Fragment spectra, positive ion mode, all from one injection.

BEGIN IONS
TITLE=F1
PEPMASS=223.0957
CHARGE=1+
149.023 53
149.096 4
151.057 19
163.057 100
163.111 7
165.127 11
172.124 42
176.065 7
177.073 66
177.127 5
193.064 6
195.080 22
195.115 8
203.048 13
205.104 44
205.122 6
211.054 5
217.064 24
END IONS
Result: Likely formula C12H14O4 ([M+H]+, ion C12H15O4+). RT 7.0 min.

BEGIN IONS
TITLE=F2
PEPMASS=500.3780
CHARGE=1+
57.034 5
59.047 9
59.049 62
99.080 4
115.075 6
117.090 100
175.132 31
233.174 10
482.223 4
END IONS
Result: Likely PPG (8), CC(O)COC(C)COC(C)COC(C)COC(C)COC(C)COC(C)COC(C)CO (C24H50O9, [M+NH4]+). Class: Organooxygen compounds. RT 6.9 min.
Ranked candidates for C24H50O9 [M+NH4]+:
PPG (8), CC(O)COC(C)COC(C)COC(C)COC(C)COC(C)COC(C)COC(C)CO, p=85%
not listed, p=15%

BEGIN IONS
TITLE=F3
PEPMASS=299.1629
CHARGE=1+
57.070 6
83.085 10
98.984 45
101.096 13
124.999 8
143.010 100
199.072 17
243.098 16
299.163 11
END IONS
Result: Best ion formula, uncertain: C19H23O3+. This scan alone may not settle the call. Much of the strong signal is not assigned to this ion. RT 6.9 min.

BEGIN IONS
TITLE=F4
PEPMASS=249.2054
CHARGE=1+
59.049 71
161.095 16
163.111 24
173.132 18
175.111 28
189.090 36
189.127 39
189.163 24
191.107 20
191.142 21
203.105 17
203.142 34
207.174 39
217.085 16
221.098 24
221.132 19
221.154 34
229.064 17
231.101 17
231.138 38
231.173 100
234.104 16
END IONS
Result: Best ion formula, uncertain: C13H29O4+. This spectrum alone may not be enough to confirm it. RT 7.2 min.

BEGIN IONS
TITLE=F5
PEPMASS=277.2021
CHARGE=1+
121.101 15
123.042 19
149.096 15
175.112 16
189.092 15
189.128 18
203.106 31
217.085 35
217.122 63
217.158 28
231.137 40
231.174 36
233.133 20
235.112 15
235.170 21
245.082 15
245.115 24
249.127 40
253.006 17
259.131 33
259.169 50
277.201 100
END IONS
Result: No confident match or formula. RT 7.7 min.

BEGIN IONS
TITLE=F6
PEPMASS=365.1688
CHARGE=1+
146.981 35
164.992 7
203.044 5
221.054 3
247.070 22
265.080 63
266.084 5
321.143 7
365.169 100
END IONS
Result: Likely bis(2-butoxyethyl) 2-hydroxyethyl phosphate, CCCCOCCOP(=O)(OCCO)OCCOCCCC (C14H31O7P, [M+Na]+). Class: Organic phosphoric acids and derivatives. RT 7.3 min.
Ranked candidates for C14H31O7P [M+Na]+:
bis(2-butoxyethyl) 2-hydroxyethyl phosphate, CCCCOCCOP(=O)(OCCO)OCCOCCCC, p=74%
not listed, p=26%

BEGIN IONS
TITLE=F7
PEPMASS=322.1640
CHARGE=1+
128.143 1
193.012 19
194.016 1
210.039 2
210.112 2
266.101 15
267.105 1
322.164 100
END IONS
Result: Likely formula C17H23NO5 ([M+H]+, ion C17H24NO5+). RT 7.1 min.
Ranked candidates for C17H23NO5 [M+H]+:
CCCCN(CCCC)C(=O)c1cc(C(=O)O)cc(C(=O)O)c1 (in silico), p=16%
not listed, p=84%

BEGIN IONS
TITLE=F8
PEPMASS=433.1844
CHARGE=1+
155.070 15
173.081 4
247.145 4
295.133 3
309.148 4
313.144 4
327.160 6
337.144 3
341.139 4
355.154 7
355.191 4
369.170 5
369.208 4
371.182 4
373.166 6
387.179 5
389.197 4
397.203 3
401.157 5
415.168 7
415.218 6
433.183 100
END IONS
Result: The ion is C23H29O8+. This scan alone may not settle the call. RT 6.6 min.

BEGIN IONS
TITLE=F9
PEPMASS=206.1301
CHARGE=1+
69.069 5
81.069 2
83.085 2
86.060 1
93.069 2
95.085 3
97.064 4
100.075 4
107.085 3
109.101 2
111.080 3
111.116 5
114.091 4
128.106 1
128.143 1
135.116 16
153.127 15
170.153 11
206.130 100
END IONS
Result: Best ion formula, uncertain: C10H21ClNO+. RT 7.6 min.

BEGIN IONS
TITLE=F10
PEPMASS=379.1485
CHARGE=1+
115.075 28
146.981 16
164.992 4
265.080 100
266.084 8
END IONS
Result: Likely formula C14H29O8P ([M+Na]+, ion C14H29NaO8P+). RT 6.7 min.

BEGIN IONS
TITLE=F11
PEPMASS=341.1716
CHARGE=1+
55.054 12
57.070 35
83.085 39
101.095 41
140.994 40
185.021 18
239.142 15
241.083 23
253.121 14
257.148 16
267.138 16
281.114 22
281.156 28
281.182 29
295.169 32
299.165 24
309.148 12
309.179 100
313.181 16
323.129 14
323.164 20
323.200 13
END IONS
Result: Fragments with one fitting formula: 101.095 C6H13O+, 83.085 C6H11+, 57.070 C4H9+. RT 7.6 min.

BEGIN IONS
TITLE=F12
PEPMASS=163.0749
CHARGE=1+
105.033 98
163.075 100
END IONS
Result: Likely formula C10H10O2 ([M+H]+, ion C10H11O2+). This scan alone may not settle the call. RT 6.7 min.
Ranked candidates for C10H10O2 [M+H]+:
Allyl benzoate, C=CCOC(=O)c1ccccc1, p=31%
1-hexa-1,3,5-triynoxybutan-2-ol, C#CC#CC#COCC(O)CC, p=15%
Benzoylacetone, CC(=O)CC(=O)c1ccccc1, p=12%
not listed, p=42%

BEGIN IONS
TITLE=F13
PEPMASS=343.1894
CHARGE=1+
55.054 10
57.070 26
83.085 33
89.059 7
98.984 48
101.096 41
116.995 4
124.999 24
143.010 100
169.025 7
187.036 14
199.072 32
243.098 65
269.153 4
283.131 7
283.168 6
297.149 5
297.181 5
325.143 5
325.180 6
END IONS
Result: Best ion formula, uncertain: C21H27O4+. This spectrum alone may not be enough to confirm it. Much of the strong signal is not assigned to this ion. RT 7.4 min.

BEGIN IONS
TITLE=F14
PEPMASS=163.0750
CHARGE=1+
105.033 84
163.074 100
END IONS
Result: Likely formula C10H10O2 ([M+H]+, ion C10H11O2+). This scan alone may not settle the call. RT 6.7 min.
Ranked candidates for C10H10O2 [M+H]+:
Allyl benzoate, C=CCOC(=O)c1ccccc1, p=31%
1-hexa-1,3,5-triynoxybutan-2-ol, C#CC#CC#COCC(O)CC, p=13%
Benzoylacetone, CC(=O)CC(=O)c1ccccc1, p=13%
not listed, p=43%

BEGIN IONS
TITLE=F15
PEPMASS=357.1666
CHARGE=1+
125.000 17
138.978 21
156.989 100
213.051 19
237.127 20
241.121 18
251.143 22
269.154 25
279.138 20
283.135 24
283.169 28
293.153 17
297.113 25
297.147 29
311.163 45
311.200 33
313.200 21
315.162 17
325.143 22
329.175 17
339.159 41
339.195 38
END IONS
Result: Best ion formula, uncertain: C19H26NaO5+. RT 7.4 min.

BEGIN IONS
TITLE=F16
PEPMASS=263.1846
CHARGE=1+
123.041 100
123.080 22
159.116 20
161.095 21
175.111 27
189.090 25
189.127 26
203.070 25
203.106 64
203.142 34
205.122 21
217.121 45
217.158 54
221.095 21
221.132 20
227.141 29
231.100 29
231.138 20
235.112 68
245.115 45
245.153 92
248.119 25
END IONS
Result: Not annotated. RT 7.2 min.

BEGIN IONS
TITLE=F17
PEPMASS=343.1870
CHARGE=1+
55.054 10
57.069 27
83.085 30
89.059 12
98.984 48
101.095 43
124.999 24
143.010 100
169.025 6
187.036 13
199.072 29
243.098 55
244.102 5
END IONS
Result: [M+H]+ of C14H31O7P; best candidate, uncertain: bis(2-butoxyethyl) 2-hydroxyethyl phosphate, CCCCOCCOP(=O)(OCCO)OCCOCCCC. Class: Organic phosphoric acids and derivatives. RT 7.2 min.
Ranked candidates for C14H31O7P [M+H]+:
bis(2-butoxyethyl) 2-hydroxyethyl phosphate, CCCCOCCOP(=O)(OCCO)OCCOCCCC, p=62%
CCCCOCCOCCOP(=O)(O)OCCOCCCC (in silico), p=5%
not listed, p=33%

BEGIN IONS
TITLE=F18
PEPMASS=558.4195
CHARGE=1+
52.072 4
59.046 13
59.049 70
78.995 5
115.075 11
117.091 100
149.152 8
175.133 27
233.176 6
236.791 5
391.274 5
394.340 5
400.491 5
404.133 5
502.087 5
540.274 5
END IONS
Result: [M+NH4]+ of C27H56O10; best candidate, uncertain: PPG (9), CC(O)COC(C)COC(C)COC(C)COC(C)COC(C)COC(C)COC(C)COC(C)CO. Class: Organooxygen compounds. RT 7.6 min.
Ranked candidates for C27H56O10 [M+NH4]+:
PPG (9), CC(O)COC(C)COC(C)COC(C)COC(C)COC(C)COC(C)COC(C)COC(C)CO, p=69%
not listed, p=31%

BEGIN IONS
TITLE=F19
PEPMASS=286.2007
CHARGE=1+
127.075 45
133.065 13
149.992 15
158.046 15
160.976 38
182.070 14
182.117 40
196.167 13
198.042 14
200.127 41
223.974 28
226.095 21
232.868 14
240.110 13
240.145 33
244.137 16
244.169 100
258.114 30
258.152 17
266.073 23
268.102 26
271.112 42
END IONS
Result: Best ion formula, uncertain: C15H28NO4+. RT 6.7 min.

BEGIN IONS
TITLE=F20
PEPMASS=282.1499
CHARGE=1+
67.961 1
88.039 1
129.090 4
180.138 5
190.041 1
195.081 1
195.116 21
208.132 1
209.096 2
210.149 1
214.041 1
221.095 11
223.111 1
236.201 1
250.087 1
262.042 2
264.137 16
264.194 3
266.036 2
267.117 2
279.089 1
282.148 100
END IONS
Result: Fragments with one fitting formula: 129.090 C7H13O2+, 88.039 C3H6NO2+. RT 7.5 min.

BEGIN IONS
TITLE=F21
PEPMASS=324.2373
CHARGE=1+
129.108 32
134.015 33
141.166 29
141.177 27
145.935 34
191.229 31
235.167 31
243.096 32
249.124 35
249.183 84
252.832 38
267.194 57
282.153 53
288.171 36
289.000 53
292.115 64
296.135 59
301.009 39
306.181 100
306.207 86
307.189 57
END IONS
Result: The ion is C15H34NO6+. This ion alone may not settle the call. RT 7.3 min.

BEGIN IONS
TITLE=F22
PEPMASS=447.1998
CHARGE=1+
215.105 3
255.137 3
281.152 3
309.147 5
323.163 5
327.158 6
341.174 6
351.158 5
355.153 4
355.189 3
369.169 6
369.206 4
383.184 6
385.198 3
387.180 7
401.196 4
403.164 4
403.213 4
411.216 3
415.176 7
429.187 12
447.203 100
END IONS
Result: Losses from the precursor: CH2O2 + H2O to 383.184. RT 7.0 min.

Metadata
Source given for the study: environmental samples
Instrument: Q Exactive
Study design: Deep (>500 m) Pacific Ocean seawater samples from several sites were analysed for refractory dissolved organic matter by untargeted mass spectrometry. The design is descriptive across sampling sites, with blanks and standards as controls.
Material: deep seawater dissolved organic matter
Setting: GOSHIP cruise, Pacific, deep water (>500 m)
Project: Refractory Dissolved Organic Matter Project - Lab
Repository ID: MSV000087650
